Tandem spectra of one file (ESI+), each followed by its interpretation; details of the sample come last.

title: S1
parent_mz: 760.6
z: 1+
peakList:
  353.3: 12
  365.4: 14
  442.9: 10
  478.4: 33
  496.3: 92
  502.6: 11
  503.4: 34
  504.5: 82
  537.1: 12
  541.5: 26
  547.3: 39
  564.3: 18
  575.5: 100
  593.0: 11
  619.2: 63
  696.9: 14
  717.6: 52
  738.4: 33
Tentative composition C42H83NO8P+. A better scan would help confirm this. Retention time: 50.4 min. Collision energy 35.

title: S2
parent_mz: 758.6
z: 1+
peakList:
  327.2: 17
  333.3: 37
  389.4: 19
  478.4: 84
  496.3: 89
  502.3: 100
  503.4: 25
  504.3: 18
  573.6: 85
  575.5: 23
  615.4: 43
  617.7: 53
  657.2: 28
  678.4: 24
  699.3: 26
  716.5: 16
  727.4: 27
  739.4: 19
Tentative composition C42H81NO8P+. A better scan would help confirm this. Retention time: 51.3 min. Collision energy 35.

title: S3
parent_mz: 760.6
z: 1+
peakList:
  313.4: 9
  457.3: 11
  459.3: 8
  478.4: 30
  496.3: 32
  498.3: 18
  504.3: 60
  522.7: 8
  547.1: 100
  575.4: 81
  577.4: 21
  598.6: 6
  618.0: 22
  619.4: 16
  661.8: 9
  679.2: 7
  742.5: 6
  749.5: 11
Tentative composition C42H83NO8P+. Retention time: 51.3 min. Collision energy 35.

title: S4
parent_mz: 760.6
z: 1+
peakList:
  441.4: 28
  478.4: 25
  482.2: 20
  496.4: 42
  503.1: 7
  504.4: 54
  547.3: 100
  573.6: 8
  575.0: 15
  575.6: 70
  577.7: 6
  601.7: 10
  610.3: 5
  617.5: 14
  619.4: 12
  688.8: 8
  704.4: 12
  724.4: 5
Tentative composition C42H83NO8P+. Retention time: 51.1 min. Collision energy 35.

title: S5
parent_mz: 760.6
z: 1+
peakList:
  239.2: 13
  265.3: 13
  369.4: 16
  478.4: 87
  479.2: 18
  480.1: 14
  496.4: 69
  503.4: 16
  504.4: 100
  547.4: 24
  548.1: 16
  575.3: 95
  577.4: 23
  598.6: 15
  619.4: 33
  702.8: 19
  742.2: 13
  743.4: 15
Tentative composition C42H83NO8P+. Retention time: 50.8 min. Collision energy 35.

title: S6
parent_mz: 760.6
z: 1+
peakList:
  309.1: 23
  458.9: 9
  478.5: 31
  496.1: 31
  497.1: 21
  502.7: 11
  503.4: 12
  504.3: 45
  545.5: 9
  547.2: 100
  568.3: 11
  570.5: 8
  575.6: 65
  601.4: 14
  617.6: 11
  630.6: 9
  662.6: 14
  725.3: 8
Tentative composition C42H83NO8P+. Retention time: 51.4 min. Collision energy 35.

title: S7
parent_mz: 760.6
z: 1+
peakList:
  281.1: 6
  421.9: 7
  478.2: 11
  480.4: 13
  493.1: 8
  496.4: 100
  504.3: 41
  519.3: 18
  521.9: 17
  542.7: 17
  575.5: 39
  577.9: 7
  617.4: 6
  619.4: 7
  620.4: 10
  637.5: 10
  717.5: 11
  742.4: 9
Tentative composition C42H83NO8P+. Retention time: 50.7 min. Collision energy 35.

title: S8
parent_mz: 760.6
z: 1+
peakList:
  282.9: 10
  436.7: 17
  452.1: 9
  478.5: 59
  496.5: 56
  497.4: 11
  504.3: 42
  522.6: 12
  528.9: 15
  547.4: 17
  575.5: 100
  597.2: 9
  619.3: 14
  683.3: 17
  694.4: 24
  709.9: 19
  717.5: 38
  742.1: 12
Tentative composition C42H83NO8P+. A better scan would help confirm this. Retention time: 50.5 min. Collision energy 35.

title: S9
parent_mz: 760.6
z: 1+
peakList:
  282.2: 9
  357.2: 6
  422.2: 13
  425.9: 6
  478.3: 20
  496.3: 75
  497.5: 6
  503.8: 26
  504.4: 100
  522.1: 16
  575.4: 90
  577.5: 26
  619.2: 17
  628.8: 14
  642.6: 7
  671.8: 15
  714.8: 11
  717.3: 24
Tentative composition C42H83NO8P+. Retention time: 50.5 min. Collision energy 35.

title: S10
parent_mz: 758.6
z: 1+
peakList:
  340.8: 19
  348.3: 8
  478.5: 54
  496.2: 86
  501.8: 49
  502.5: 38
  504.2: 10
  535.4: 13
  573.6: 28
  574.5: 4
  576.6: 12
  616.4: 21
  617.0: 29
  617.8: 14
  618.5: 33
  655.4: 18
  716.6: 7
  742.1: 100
Tentative composition C42H81NO8P+. Retention time: 50.5 min. Collision energy 35.

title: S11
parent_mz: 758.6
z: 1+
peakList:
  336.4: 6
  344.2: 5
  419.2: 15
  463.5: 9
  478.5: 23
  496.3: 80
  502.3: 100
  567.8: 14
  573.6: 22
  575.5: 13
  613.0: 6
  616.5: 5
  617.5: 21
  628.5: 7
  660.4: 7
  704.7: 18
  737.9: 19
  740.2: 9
Tentative composition C42H81NO8P+. A better scan would help confirm this. Retention time: 51.4 min. Collision energy 35.

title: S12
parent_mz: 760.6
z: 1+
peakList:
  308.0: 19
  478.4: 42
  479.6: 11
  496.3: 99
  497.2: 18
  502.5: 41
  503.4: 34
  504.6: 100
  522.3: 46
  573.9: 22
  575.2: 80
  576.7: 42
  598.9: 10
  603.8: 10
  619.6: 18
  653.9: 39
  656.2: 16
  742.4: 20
Tentative composition C42H83NO8P+. Retention time: 50.6 min. Collision energy 35.

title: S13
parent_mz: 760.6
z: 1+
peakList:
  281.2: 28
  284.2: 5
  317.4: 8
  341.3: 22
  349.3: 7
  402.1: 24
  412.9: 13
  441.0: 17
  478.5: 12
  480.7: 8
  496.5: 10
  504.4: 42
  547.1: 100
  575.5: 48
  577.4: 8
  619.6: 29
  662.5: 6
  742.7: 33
Tentative composition C42H83NO8P+. Retention time: 51.2 min. Collision energy 35.

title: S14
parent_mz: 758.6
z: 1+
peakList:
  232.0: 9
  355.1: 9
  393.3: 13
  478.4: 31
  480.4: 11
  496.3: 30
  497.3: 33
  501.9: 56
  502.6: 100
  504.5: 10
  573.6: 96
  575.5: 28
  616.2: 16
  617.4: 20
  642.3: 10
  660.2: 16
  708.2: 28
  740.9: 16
Tentative composition C42H81NO8P+. Retention time: 50.6 min. Collision energy 35.

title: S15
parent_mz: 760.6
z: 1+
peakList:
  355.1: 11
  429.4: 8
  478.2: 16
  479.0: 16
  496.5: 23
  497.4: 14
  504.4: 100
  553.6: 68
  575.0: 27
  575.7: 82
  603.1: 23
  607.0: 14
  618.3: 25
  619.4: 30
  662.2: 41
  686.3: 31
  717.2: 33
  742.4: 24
Tentative composition C42H83NO8P+. A better scan would help confirm this. Retention time: 50.5 min. Collision energy 35.

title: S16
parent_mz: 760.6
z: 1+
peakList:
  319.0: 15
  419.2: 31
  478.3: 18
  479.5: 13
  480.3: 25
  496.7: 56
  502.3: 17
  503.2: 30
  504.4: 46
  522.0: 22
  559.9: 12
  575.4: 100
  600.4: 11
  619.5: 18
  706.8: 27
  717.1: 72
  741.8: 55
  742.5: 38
Tentative composition C42H83NO8P+. Retention time: 50.4 min. Collision energy 35.

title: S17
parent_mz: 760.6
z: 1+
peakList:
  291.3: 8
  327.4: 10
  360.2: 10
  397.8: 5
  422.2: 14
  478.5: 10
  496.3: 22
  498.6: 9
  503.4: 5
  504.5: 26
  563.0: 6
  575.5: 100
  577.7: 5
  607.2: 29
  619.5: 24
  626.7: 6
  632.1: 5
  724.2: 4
Tentative composition C42H83NO8P+. Retention time: 50.4 min. Collision energy 35.

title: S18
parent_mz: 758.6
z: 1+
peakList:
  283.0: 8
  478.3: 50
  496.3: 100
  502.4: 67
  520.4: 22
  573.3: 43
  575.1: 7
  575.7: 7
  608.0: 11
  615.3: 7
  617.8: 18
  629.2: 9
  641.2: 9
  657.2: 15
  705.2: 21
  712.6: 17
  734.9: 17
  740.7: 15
Tentative composition C42H81NO8P+. A better scan would help confirm this. Retention time: 51.4 min. Collision energy 35.

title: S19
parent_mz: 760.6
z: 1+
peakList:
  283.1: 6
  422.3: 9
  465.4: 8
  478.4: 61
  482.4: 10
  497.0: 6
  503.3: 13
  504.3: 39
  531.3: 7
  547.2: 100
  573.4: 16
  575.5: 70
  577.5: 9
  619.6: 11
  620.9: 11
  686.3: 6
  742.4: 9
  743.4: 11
Tentative composition C42H83NO8P+. Retention time: 51.2 min. Collision energy 35.

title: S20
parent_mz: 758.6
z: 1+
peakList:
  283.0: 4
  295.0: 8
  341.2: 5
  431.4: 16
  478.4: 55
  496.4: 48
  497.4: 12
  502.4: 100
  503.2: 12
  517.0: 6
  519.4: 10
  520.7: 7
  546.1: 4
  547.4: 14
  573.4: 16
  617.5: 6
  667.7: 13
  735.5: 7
Tentative composition C42H81NO8P+. Retention time: 51.2 min. Collision energy 35.

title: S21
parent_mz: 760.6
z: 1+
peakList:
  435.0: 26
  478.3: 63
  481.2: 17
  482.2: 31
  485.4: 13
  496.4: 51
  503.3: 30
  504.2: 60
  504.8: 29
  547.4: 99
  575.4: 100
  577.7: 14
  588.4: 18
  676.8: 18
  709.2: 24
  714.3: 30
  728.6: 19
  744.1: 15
A weak lead: PC 34:1, C42H82NO8P, [M+H]+. Retention time: 51.3 min. Collision energy 35.

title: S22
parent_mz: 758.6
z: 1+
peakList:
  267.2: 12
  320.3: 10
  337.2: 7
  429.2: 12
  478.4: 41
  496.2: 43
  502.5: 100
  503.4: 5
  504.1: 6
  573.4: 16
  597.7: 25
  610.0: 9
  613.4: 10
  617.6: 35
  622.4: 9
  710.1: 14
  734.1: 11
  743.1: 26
Tentative composition C42H81NO8P+. A better scan would help confirm this. Retention time: 51.4 min. Collision energy 35.

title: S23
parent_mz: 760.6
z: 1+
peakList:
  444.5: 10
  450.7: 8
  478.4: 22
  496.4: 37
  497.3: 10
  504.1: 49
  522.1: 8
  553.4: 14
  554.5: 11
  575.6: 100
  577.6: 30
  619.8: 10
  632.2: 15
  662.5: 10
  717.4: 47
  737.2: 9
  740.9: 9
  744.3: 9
Tentative composition C42H83NO8P+. A better scan would help confirm this. Retention time: 50.4 min. Collision energy 35.

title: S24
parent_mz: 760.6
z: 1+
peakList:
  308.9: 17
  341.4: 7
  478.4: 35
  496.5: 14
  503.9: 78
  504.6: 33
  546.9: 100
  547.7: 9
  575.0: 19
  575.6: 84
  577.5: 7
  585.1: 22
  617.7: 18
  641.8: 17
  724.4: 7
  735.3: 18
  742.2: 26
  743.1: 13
Tentative composition C42H83NO8P+. Retention time: 51.1 min. Collision energy 35.

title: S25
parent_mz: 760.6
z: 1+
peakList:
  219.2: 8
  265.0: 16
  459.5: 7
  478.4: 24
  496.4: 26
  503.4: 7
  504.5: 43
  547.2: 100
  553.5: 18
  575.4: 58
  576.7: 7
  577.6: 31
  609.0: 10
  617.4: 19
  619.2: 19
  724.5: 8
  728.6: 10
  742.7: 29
Tentative composition C42H83NO8P+. Retention time: 51.1 min. Collision energy 35.

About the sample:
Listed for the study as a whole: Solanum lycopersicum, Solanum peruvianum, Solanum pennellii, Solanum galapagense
Mass spectrometer: LTQ-FT (Thermo Fisher Scientific)
This injection: tissue: fruit; cultivar: Micro-Tom; organism: Solanum lycopersicum
Study: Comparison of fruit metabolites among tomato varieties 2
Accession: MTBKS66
